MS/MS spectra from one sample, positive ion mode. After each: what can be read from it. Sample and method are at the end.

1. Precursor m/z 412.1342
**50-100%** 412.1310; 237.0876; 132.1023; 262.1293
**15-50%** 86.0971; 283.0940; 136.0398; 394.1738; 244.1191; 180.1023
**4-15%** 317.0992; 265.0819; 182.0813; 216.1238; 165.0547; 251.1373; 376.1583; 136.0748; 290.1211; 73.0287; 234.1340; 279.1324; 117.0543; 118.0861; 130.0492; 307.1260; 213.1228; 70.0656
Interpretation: Neutral losses: HCl to 376.1583, C5H7NO3 to 283.0940. Low-mass fragments fit 132.1023 C6H14NO2+, 86.0971 C5H12N+, 73.0287 C3H5O2+, 70.0656 C4H8N+. Often a marker: 86.0971 (leucine or isoleucine immonium); isomers are possible. No confident formula. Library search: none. Observed at 3.6 min.

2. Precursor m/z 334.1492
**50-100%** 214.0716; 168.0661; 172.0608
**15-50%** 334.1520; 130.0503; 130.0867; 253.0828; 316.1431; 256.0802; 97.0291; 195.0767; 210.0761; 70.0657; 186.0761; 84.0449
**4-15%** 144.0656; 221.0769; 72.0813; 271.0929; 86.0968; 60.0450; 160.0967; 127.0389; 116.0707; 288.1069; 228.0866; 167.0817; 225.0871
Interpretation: Tentative composition C14H24NO8+. (p = 0.87). Observed at 3.8 min.
Fragment ions: 334.1520 precursor; 214.0716 C9H12NO5+ (C5H12O3 lost); 186.0761 C8H12NO4+ (C6H12O4 lost); 172.0608 C7H10NO4+ (C7H14O4 lost); 168.0661 C8H10NO3+ (C6H14O5 lost); 160.0967 C7H14NO3+ (C7H10O5 lost); 144.0656 C6H10NO3+ (C8H14O5 lost); 130.0867 C6H12NO2+; 130.0503 C5H8NO3+; 127.0389 C6H7O3+; 116.0707 C5H10NO2+; 97.0291 C5H5O2+; 86.0968 C5H12N+; 84.0449 C4H6NO+; 72.0813 C4H10N+; 70.0657 C4H8N+; 60.0450 C2H6NO+
Candidates for C14H23NO8 [M+H]+, with the chance of each: COCC1OC(OC)C(NC(C)=O)C(OC(C)=O)C1OC(C)=O (0.13); CCOC1C(COC(C)=O)OC(O)C(NC(C)=O)C1OC(C)=O (0.08); COC1OC(COC(C)=O)C(OC(C)=O)C(OC)C1NC(C)=O (0.07); CCOC1OC(COC(C)=O)C(OC(C)=O)C(OC(C)=O)C1N (0.04); none of these (0.68)

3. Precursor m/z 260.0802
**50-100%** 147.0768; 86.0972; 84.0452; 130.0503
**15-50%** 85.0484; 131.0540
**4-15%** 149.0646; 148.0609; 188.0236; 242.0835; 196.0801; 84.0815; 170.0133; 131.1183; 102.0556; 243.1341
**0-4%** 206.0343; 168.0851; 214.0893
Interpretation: Low-mass fragments fit 147.0768 C5H11N2O3+, 130.0503 C5H8NO3+, 86.0972 C5H12N+, 84.0815 C5H10N+, 84.0452 C4H6NO+. Often a marker: 86.0972 (leucine or isoleucine immonium), 84.0452 (glutamate or glutamine fragment); isomers are possible. No confident formula. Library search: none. Observed at 3.8 min.

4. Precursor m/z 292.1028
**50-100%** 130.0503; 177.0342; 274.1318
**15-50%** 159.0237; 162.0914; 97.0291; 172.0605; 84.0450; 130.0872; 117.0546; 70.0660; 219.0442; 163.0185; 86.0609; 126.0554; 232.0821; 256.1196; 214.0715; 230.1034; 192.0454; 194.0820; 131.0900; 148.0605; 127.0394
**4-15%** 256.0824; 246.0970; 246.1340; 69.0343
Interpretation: Tentative composition C11H18NO8+. (p = 0.51). Observed at 3.8 min.
Fragment ions: 256.0824 C11H14NO6+ (2 H2O lost); 232.0821 C9H14NO6+ (C2H4O2 lost); 230.1034 C10H16NO5+ (CH2O3 lost); 214.0715 C9H12NO5+ (C2H6O3 lost); 194.0820 C10H12NO3+ (CH6O5 lost); 172.0605 C7H10NO4+ (C4H8O4 lost); 162.0914 C10H12NO+ (CH6O7 lost); 148.0605 C5H10NO4+ (C6H8O4 lost); 130.0872 C6H12NO2+ (C5H6O6 lost); 130.0503 C5H8NO3+ (C6H10O5 lost); 127.0394 C6H7O3+ (C5H11NO5 lost); 126.0554 C6H8NO2+ (C5H10O6 lost); 117.0546 C5H9O3+ (C6H9NO5 lost); 97.0291 C5H5O2+ (C6H13NO6 lost); 86.0609 C4H8NO+; 84.0450 C4H6NO+; 70.0660 C4H8N+; 69.0343 C4H5O+

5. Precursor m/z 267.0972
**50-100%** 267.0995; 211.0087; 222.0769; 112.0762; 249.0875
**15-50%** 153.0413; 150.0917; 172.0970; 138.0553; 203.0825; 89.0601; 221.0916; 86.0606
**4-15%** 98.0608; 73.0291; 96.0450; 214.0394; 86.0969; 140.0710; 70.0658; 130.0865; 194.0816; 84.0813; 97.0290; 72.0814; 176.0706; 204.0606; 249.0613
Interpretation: Tentative composition C12H15N2O5+. (p = 0.78). Observed at 3.7 min.
Fragment ions: 267.0995 precursor; 249.0875 C12H13N2O4+ (H2O lost); 222.0769 C11H12NO4+ (CH3NO lost); 203.0825 C11H11N2O2+ (CH2O2 + H2O lost); 194.0816 C10H12NO3+ (C2H3NO2 lost); 176.0706 C10H10NO2+ (C2H5NO3 lost); 150.0917 C9H12NO+ (C3H3NO4 lost); 140.0710 C7H10NO2+ (C5H5NO3 lost); 138.0553 C7H8NO2+ (C5H7NO3 lost); 130.0865 C6H12NO2+ (C6H3NO3 lost); 112.0762 C6H10NO+ (C6H5NO4 lost); 98.0608 C5H8NO+ (C7H7NO4 lost); 97.0290 C5H5O2+ (C7H10N2O3 lost); 96.0450 C5H6NO+ (C7H9NO4 lost); 89.0601 C4H9O2+ (C8H6N2O3 lost); 86.0606 C4H8NO+ (C8H7NO4 lost); 84.0813 C5H10N+ (C7H5NO5 lost); 73.0291 C3H5O2+ (C9H10N2O3 lost); 72.0814 C4H10N+ (C8H5NO5 lost); 70.0658 C4H8N+ (C8H7NO5 lost)
Candidates for C12H14N2O5 [M+H]+, with the chance of each: Acromelic acid C, O=C(O)CC1C(C(=O)O)NCC1c1ccc(=O)[nH]c1 (0.20); none of these (0.80)

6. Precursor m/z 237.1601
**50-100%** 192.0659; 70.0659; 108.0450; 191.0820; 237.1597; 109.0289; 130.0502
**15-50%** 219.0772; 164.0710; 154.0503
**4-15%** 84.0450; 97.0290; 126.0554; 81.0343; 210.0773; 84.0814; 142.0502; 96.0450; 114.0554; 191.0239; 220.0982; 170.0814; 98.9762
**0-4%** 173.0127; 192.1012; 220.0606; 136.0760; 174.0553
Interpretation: Low-mass fragments fit 126.0554 C6H8NO2+, 114.0554 C5H8NO2+, 109.0289 C6H5O2+, 108.0450 C6H6NO+, 97.0290 C5H5O2+, 96.0450 C5H6NO+, 84.0814 C5H10N+, 84.0450 C4H6NO+, 81.0343 C5H5O+, 70.0659 C4H8N+. Often a marker: 70.0659 (proline immonium); isomers are possible. No confident formula. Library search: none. Observed at 3.6 min.

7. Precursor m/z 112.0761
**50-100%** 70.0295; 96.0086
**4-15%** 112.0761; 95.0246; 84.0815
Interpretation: Neutral losses: C3H6 to 70.0295. Low-mass fragments fit 70.0295 C3H4NO+. No confident formula. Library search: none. Observed at 3.6 min.

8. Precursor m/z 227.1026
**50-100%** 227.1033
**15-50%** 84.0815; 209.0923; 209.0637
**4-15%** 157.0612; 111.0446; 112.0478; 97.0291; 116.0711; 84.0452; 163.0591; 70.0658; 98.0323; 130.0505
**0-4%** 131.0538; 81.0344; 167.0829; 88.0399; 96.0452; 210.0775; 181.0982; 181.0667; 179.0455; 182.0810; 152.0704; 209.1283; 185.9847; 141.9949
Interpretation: Ion C10H15N2O4+, likely [M+H]+ of C10H14N2O4; structure open. (p = 0.84). Observed at 3.8 min.
Fragment ions: 227.1033 precursor; 210.0775 C10H12NO4+ (NH3 lost); 209.0923 C10H13N2O3+ (H2O lost); 182.0810 C9H12NO3+ (CH3NO lost); 181.0982 C9H13N2O2+ (CH2O2 lost); 179.0455 C8H7N2O3+ (C2H8O lost); 167.0829 C8H11N2O2+ (C2H4O2 lost); 157.0612 C6H9N2O3+ (C4H6O lost); 152.0704 C8H10NO2+ (C2H5NO2 lost); 130.0505 C5H8NO3+ (C5H7NO lost); 116.0711 C5H10NO2+ (C5H5NO2 lost); 111.0446 C6H7O2+ (C4H8N2O2 lost); 97.0291 C5H5O2+ (C5H10N2O2 lost); 96.0452 C5H6NO+ (C5H9NO3 lost); 88.0399 C3H6NO2+ (C7H9NO2 lost); 84.0815 C5H10N+ (C5H5NO4 lost); 84.0452 C4H6NO+ (C6H9NO3 lost); 81.0344 C5H5O+ (C5H10N2O3 lost); 70.0658 C4H8N+ (C6H7NO4 lost)

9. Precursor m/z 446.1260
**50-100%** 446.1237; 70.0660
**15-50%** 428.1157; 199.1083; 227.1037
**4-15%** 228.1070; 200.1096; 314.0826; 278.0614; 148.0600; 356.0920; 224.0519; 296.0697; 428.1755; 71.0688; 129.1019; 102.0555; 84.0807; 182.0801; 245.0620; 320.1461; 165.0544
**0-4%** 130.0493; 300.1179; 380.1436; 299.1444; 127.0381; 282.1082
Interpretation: Low-mass fragments fit 102.0555 C4H8NO2+, 84.0807 C5H10N+. No confident formula. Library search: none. Observed at 3.8 min.

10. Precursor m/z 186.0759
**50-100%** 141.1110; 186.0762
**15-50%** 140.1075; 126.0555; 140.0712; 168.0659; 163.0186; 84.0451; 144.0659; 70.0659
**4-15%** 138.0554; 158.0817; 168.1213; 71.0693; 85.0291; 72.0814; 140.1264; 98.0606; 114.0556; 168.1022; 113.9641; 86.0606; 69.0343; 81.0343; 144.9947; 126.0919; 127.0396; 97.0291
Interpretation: Ion C8H12NO4+, likely [M+H]+ of C8H11NO4; structure open. Observed at 3.8 min.

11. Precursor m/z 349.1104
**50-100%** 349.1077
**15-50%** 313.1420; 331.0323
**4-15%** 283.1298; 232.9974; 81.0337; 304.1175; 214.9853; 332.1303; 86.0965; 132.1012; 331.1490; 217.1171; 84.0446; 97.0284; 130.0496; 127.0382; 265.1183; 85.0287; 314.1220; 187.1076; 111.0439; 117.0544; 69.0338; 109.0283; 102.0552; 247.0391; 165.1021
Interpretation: Low-mass fragments fit 102.0552 C4H8NO2+, 97.0284 C5H5O2+, 86.0965 C5H12N+, 85.0287 C4H5O2+, 84.0446 C4H6NO+, 81.0337 C5H5O+, 69.0338 C4H5O+. Often a marker: 86.0965 (leucine or isoleucine immonium), 84.0446 (glutamate or glutamine fragment); isomers are possible. No confident formula. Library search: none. Observed at 3.6 min.

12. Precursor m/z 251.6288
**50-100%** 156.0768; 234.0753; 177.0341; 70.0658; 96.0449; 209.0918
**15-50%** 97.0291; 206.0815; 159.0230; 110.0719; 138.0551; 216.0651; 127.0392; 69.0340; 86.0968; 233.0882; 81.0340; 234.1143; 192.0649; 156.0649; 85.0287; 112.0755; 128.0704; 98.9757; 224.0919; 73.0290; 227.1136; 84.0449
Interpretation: No confident formula. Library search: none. Observed at 3.6 min.

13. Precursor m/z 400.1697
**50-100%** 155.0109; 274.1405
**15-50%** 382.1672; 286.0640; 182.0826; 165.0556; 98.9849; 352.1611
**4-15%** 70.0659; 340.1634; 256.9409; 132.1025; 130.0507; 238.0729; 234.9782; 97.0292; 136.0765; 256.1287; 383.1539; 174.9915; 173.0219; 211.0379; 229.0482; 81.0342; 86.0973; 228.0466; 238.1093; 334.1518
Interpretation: Low-mass fragments fit 136.0765 C8H10NO+, 132.1025 C6H14NO2+, 130.0507 C5H8NO3+, 97.0292 C5H5O2+, 86.0973 C5H12N+, 81.0342 C5H5O+, 70.0659 C4H8N+. No confident formula. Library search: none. Observed at 3.7 min.

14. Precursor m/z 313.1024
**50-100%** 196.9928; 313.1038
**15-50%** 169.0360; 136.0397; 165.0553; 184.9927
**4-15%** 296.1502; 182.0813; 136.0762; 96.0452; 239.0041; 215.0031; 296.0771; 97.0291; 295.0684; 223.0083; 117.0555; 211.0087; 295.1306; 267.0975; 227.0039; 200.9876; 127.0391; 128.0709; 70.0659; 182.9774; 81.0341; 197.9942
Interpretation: Low-mass fragments fit 136.0762 C8H10NO+, 117.0555 C5H9O3+, 97.0291 C5H5O2+, 96.0452 C5H6NO+. No confident formula. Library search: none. Observed at 3.7 min.

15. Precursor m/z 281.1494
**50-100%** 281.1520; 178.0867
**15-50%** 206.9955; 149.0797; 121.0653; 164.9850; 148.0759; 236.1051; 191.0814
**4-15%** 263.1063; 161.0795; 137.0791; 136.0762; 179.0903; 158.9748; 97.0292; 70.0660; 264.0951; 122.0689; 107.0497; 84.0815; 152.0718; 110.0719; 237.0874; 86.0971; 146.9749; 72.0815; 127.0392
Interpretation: Low-mass fragments fit 152.0718 C8H10NO2+, 148.0759 C9H10NO+, 136.0762 C8H10NO+, 127.0392 C6H7O3+, 121.0653 C8H9O+, 110.0719 C5H8N3+, 107.0497 C7H7O+, 97.0292 C5H5O2+, 86.0971 C5H12N+, 84.0815 C5H10N+, 72.0815 C4H10N+, 70.0660 C4H8N+. Often a marker: 136.0762 (tyrosine immonium); isomers are possible. No confident formula. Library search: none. Observed at 3.6 min.

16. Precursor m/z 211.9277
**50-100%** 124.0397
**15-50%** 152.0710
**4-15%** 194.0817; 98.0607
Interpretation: No confident formula. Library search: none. Observed at 3.8 min.

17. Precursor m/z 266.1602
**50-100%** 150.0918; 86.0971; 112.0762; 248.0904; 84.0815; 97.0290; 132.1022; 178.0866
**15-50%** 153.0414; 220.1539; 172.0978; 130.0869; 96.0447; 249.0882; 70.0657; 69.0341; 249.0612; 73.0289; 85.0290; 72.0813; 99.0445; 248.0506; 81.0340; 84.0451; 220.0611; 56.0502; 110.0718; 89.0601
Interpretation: Neutral losses: C6H12O6 to 86.0971. Formula candidates: C11H24NO6+, score 0.63. If right, neutral C11H23NO6, [M+H]+. If C11H24NO6+: fragment formulas: 178.0866 C10H12NO2+, 172.0978 C8H14NO3+, 150.0918 C9H12NO+, 132.1022 C6H14NO2+, 130.0869 C6H12NO2+, 112.0762 C6H10NO+, 99.0445 C5H7O2+, 97.0290 C5H5O2+, 96.0447 C5H6NO+, 89.0601 C4H9O2+, 86.0971 C5H12N+, 85.0290 C4H5O2+, 84.0815 C5H10N+, 84.0451 C4H6NO+, 81.0340 C5H5O+, 73.0289 C3H5O2+, 72.0813 C4H10N+, 70.0657 C4H8N+, 69.0341 C4H5O+, 56.0502 C3H6N+. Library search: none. Observed at 3.6 min.

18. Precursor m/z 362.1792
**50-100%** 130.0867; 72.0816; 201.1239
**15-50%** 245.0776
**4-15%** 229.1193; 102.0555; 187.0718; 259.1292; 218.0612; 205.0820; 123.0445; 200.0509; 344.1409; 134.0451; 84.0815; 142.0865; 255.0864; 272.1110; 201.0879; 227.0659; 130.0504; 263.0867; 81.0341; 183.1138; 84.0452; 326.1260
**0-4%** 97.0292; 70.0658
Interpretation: Low-mass fragments fit 142.0865 C7H12NO2+, 130.0867 C6H12NO2+, 123.0445 C7H7O2+, 102.0555 C4H8NO2+, 84.0815 C5H10N+, 72.0816 C4H10N+. No confident formula. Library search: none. Observed at 3.8 min.

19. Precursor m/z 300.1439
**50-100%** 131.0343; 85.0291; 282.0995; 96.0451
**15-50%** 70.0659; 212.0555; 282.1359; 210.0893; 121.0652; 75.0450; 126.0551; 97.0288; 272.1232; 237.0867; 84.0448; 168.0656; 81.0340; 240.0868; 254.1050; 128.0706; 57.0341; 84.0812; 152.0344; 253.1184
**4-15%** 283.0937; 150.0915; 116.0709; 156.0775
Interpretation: Ion C14H22NO6+, likely [M+H]+ of C14H21NO6; structure open. (p = 0.83). Observed at 3.8 min.
Fragment ions: 240.0868 C11H14NO5+ (C3H8O lost); 212.0555 C9H10NO5+ (C5H12O lost); 210.0893 C11H14O4+•; 168.0656 C8H10NO3+ (C6H12O3 lost); 152.0344 C7H6NO3+ (C7H16O3 lost); 150.0915 C9H12NO+ (C5H10O5 lost); 131.0343 C5H7O4+ (C9H15NO2 lost); 128.0706 C6H10NO2+ (C8H12O4 lost); 126.0551 C6H8NO2+ (C8H14O4 lost); 121.0652 C8H9O+ (C6H13NO5 lost); 116.0709 C5H10NO2+ (C9H12O4 lost); 97.0288 C5H5O2+; 96.0451 C5H6NO+; 85.0291 C4H5O2+; 84.0812 C5H10N+; 84.0448 C4H6NO+; 81.0340 C5H5O+; 75.0450 C3H7O2+; 70.0659 C4H8N+; 57.0341 C3H5O+

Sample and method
Source given for the study: cereal vinegar sediment (food)
Acquired on: Q Exactive HF-X
Material: cereal vinegar sediment
Extract: 80% methanol
Method: positive mode, HSS T3, Q Exactive HF-X
Dataset: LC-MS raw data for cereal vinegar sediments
